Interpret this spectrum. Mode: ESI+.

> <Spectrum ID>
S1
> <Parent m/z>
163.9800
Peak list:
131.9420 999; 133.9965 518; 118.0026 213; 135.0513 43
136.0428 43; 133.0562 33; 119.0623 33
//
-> Reads as inorganic or metal-containing ion. This scan alone may not settle the call. It comes off at 18.6 min.

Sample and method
MS platform: LTQ Orbitrap Velos (Thermo Scientific)
Run type: pooled QC
Project: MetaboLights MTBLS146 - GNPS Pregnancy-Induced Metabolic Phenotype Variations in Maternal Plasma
